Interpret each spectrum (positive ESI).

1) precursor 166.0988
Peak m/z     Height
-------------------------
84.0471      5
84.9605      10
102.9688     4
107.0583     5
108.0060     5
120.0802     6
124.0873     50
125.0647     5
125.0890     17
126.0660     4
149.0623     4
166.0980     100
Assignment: Likely formula C8H11N3O ([M+H]+, ion C8H12N3O+). This scan alone may not settle the call. RT = 422 s.
Assigned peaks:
124.0873 C6H10N3+ (loss of C2H2O)
126.0660 C5H8N3O+ (loss of C3H4)
166.0980 C8H12N3O+ (precursor)

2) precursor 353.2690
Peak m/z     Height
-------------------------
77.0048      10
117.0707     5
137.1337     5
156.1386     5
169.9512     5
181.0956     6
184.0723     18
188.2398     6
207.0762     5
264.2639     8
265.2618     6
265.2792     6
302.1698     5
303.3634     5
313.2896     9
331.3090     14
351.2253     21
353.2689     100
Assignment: Low-mass fragments fit 137.1337 C10H17+, 117.0707 C9H9+. RT = 422 s

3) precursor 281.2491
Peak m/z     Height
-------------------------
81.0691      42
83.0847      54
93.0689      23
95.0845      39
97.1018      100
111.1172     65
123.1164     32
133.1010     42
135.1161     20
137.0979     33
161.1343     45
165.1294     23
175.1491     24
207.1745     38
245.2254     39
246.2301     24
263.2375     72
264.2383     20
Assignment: Composition C18H33O2+; not identified further. This scan alone may not settle the call. RT = 430 s

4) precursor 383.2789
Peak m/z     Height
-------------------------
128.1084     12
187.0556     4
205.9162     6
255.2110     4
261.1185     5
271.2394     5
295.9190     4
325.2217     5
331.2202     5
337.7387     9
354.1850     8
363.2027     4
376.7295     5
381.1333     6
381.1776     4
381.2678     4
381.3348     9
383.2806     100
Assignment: Ion formula probably C22H39O5+. This scan alone may not settle the call. RT = 433 s

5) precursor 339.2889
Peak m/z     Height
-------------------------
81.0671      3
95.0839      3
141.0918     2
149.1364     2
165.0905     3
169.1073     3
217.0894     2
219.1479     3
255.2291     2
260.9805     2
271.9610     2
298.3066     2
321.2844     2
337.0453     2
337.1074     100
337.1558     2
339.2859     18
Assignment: Ion formula probably C21H39O3+. This scan alone may not settle the call. Much of the strong signal is not assigned to this ion. RT = 445 s

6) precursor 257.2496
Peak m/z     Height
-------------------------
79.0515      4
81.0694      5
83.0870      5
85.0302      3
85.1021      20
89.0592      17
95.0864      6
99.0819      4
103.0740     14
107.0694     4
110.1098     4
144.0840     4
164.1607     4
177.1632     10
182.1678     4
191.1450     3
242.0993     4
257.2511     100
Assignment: Low-mass fragments fit 85.1021 C6H13+. RT = 449 s

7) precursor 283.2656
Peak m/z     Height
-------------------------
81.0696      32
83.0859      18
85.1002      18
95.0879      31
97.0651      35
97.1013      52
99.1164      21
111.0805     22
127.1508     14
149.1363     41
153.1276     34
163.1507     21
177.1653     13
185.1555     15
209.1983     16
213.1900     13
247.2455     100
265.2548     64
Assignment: Composition C18H35O2+; not identified further. This scan alone may not settle the call. RT = 455 s

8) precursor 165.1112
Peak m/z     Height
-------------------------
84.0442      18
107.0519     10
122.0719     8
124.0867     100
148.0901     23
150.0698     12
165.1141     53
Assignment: No confident match or formula. RT = 463 s

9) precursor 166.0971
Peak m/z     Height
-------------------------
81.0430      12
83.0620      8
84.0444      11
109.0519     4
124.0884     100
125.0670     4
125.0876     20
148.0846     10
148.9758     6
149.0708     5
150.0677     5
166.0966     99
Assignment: Ion formula probably C8H12N3O+. This scan alone may not settle the call. RT = 469 s

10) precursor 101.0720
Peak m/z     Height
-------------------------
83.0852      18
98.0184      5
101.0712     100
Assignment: Composition C4H9N2O+; not identified further. This scan alone may not settle the call. RT = 486 s

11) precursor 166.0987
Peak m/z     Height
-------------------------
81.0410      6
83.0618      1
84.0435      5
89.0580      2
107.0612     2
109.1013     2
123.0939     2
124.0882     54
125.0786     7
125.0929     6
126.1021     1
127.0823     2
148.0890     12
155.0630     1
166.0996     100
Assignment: Candidate ion formulas, none certain: C8H12N3O+ (score 0.21, explains 36%). Losses from the precursor: C2H2O to 124.0882. RT = 490 s

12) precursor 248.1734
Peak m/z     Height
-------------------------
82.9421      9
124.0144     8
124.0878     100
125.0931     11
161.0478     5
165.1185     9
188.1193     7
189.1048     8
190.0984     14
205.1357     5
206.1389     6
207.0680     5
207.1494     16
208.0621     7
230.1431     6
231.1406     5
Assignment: Ion formula probably C16H23O2+. What was isolated is the M+1 isotope of that ion. RT = 490 s

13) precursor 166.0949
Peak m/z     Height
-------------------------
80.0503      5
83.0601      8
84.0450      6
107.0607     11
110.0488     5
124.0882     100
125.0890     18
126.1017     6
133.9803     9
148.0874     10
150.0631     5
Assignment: Low-mass fragments fit 84.0450 C4H6NO+, 83.0601 C4H7N2+. RT = 493 s

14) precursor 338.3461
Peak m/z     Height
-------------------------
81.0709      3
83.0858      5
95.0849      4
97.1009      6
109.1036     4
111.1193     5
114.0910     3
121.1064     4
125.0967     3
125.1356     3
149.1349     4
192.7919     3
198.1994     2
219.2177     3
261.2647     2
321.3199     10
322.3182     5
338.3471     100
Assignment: Losses from the precursor: NH3 to 321.3199. Low-mass fragments fit 125.0967 C8H13O+, 97.1009 C7H13+, 95.0849 C7H11+, 83.0858 C6H11+, 81.0709 C6H9+. RT = 496 s

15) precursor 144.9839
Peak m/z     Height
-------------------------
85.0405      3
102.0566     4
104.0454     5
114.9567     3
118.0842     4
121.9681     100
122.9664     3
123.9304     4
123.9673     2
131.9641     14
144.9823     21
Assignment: Ion formula probably C5H2N2NaS+. This scan alone may not settle the call. Much of the strong signal is not assigned to this ion. RT = 507 s

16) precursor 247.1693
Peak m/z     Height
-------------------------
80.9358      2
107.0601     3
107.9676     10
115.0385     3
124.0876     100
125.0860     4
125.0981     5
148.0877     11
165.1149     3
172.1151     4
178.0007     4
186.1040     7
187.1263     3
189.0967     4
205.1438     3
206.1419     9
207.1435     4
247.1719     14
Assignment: Ion formula probably C12H19N6+. This scan alone may not settle the call. RT = 510 s.
Assigned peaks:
124.0876 C6H10N3+
148.0877 C8H10N3+ (loss of C4H9N3)
186.1040 C11H12N3+ (loss of CH7N3)

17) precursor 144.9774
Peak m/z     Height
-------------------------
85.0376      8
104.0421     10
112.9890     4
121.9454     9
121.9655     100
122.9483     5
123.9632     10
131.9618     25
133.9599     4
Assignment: Reads as inorganic or metal-containing ion. RT = 511 s

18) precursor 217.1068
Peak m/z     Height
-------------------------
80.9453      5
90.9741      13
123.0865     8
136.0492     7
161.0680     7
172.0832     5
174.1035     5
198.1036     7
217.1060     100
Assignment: Reads as inorganic or metal-containing ion. This scan alone may not settle the call. RT = 515 s

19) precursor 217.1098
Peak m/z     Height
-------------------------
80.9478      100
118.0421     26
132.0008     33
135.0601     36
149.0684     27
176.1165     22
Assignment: Reads as inorganic or metal-containing ion. This scan alone may not settle the call. RT = 516 s

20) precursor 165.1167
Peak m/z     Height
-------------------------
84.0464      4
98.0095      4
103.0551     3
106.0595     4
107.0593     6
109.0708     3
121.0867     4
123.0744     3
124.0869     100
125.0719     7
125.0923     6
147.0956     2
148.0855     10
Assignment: Unassigned. RT = 518 s

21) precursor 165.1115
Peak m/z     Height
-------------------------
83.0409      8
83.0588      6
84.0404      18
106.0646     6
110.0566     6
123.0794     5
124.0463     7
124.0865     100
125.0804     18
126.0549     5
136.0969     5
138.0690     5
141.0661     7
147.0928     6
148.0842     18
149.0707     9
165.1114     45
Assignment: Ion formula probably C6H14N4Na+. The call may need more than this one scan. RT = 519 s.
Assigned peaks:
83.0588 C2H8N2Na+ (loss of C4H6N2)
124.0865 C6H10N3+ (loss of H4NNa)
148.0842 C6H11N3Na+ (loss of NH3)
165.1114 C6H14N4Na+ (precursor)

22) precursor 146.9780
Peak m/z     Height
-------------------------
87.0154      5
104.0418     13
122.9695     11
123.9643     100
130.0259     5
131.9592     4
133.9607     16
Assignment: Reads as inorganic or metal-containing ion. RT = 520 s

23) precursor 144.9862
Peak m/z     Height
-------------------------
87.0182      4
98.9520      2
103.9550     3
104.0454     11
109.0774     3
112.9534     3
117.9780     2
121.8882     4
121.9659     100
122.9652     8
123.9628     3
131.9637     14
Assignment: Ion formula probably C5H2N2NaS+. Much of the strong signal is not assigned to this ion. RT = 522 s

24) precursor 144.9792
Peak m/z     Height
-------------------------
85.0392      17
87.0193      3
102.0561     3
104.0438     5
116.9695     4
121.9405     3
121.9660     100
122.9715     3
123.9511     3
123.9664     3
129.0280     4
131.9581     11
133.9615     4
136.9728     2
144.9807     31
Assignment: Reads as inorganic or metal-containing ion. RT = 525 s

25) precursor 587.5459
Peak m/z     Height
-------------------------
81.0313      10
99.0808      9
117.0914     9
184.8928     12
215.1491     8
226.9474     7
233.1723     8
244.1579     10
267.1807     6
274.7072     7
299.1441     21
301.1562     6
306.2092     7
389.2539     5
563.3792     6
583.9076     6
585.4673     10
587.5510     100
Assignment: Low-mass fragments fit 117.0914 C6H13O2+, 99.0808 C6H11O+. RT = 528 s

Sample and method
Sample origin: Homo sapiens
Instrument: impact
Preparation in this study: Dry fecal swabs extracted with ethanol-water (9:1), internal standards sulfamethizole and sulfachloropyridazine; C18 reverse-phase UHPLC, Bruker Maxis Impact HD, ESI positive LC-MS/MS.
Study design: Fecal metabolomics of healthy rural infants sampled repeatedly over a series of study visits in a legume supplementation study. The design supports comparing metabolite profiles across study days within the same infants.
Material: feces
Time: day 0
Method: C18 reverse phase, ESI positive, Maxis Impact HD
Clinical group: healthy
Extract: ethanol-water (9:1)
Dataset: Malawi Legume Study
Repository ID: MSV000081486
